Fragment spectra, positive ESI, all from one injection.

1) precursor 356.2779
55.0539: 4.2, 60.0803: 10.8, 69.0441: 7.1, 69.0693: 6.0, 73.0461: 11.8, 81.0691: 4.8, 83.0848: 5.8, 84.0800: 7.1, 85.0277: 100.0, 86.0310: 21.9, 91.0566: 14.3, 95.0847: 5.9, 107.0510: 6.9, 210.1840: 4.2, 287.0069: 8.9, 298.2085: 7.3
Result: A weak lead: CAR 13:1, C20H37NO4, [M+H]+. Estimated probability 0.53. RT = 12.4 min.
Peak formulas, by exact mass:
  210.1840: C13H24NO+
  95.0847: C7H11+
  85.0277: C4H5O2+
  84.0800: C5H10N+
  83.0848: C6H11+
  81.0691: C6H9+
  69.0693: C5H9+
  60.0803: C3H10N+
  55.0539: C4H7+

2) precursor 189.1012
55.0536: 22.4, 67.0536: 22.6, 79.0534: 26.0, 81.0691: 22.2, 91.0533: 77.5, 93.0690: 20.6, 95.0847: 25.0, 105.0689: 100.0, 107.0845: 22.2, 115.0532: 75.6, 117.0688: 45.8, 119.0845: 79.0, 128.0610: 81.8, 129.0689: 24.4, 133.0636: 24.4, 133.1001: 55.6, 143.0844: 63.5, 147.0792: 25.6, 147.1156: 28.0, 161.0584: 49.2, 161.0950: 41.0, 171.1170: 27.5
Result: Ion C11H13N2O+, likely [M+H]+ of C11H12N2O; structure open. Estimated probability 0.77. RT = 12.4 min.
Peak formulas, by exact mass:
  147.0792: C10H11O+ loss of CH2N2
  133.1001: C10H13+ loss of CN2O
  133.0636: C9H9O+ loss of C2H4N2
  129.0689: C10H9+ loss of CH4N2O
  128.0610: C10H8+•
  119.0845: C9H11+ loss of C2H2N2O
  117.0688: C9H9+ loss of C2H4N2O
  115.0532: C9H7+ loss of C2H6N2O
  107.0845: C8H11+ loss of C3H2N2O
  105.0689: C8H9+ loss of C3H4N2O
  95.0847: C7H11+ loss of C4H2N2O
  93.0690: C7H9+ loss of C4H4N2O
  91.0533: C7H7+ loss of C4H6N2O
  81.0691: C6H9+
  79.0534: C6H7+
  67.0536: C5H7+
  55.0536: C4H7+

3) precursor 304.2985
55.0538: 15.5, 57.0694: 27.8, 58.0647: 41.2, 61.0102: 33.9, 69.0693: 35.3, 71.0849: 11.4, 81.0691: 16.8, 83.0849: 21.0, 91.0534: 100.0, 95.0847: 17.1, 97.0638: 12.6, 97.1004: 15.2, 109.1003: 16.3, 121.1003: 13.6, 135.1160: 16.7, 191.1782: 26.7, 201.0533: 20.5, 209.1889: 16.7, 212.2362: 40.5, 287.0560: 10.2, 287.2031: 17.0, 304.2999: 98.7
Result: Ranked ion formulas (unconfirmed): C21H38N+, score 0.60. Assuming C21H38N+: fragment formulas: 212.2362 C14H30N+, 191.1782 C14H23+, 135.1160 C10H15+, 121.1003 C9H13+, 109.1003 C8H13+, 97.1004 C7H13+, 95.0847 C7H11+, 91.0534 C7H7+, 83.0849 C6H11+, 81.0691 C6H9+, 71.0849 C5H11+, 69.0693 C5H9+, 58.0647 C3H8N+, 57.0694 C4H9+, 55.0538 C4H7+. RT = 12.4 min

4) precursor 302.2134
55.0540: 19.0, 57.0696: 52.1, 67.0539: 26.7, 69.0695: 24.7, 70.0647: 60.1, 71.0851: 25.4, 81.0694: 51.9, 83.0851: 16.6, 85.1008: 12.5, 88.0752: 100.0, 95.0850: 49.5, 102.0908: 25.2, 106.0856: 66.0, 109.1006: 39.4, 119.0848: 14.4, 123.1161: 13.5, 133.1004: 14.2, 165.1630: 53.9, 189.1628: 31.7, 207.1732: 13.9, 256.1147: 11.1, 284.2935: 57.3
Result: Ion formula probably C16H32NO2S+. The call may need more than this one scan. Estimated probability 0.67. RT = 12.4 min.
Possible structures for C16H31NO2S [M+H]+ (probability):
  2-dodecyl-1,3-thiazolidine-4-carboxylic acid, CCCCCCCCCCCCC1NC(C(=O)O)CS1 0.27
  other 0.73
Peak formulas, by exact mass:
  207.1732: C14H23O+ loss of C2H9NOS
  189.1628: C14H21+
  165.1630: C12H21+
  133.1004: C10H13+
  123.1161: C9H15+
  119.0848: C9H11+
  109.1006: C8H13+
  106.0856: C4H12NO2+
  102.0908: C5H12NO+
  95.0850: C7H11+
  88.0752: C4H10NO+
  85.1008: C6H13+
  83.0851: C6H11+
  81.0694: C6H9+
  71.0851: C5H11+
  70.0647: C4H8N+
  69.0695: C5H9+
  67.0539: C5H7+
  57.0696: C4H9+
  55.0540: C4H7+

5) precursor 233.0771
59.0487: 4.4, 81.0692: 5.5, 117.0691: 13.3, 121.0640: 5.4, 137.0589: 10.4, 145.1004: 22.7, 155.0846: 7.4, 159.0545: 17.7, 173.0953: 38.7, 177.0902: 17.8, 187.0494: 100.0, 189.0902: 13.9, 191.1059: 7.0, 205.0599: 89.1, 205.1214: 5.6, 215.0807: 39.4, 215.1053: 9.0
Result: The ion is C11H14NaO4+. This ion alone may not settle the call. RT = 12.4 min

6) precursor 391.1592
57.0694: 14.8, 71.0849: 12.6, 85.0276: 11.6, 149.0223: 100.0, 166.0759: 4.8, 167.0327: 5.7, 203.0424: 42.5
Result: Small ions: 85.0276 C4H5O2+, 71.0849 C5H11+, 57.0694 C4H9+. RT = 12.4 min

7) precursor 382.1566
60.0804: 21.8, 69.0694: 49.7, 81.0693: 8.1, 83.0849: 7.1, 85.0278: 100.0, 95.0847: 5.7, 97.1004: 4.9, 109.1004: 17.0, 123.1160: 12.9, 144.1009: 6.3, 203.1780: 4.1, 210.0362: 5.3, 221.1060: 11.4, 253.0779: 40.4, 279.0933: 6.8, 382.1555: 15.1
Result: Ion C21H24N3O2S+, likely [M+H]+ of C21H23N3O2S; structure open. Likely class: Benzothiazepines. This scan alone may not settle the call. Estimated probability 0.90. RT = 12.4 min.
Peak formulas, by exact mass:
  382.1555: C21H24N3O2S+ precursor
  279.0933: C17H15N2S+
  253.0779: C15H13N2S+
  221.1060: C15H13N2+
  210.0362: C13H8NS+
  144.1009: C7H14NO2+
  123.1160: C9H15+
  109.1004: C8H13+
  97.1004: C7H13+
  95.0847: C7H11+
  85.0278: C4H5O2+
  83.0849: C6H11+
  81.0693: C6H9+
  69.0694: C5H9+
  60.0804: C3H10N+

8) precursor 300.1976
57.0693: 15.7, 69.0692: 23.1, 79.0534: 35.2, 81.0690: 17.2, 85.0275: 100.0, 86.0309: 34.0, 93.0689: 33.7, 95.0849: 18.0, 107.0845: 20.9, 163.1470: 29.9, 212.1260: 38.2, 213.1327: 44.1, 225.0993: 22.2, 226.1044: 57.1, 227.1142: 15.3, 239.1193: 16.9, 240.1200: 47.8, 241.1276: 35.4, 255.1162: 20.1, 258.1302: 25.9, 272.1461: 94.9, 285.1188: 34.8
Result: The ion is C16H30NO2S+. This scan alone may not settle the call. RT = 12.4 min

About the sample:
Organism: Homo sapiens
Acquired on: Orbitrap Fusion Lumos
Preparation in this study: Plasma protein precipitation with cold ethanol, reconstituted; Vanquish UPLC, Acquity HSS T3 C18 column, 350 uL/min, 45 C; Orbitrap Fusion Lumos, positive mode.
Material: plasma (NIST SRM 1950)
Method: C18 HSS T3, positive mode
Extract: cold ethanol protein precipitation
Study: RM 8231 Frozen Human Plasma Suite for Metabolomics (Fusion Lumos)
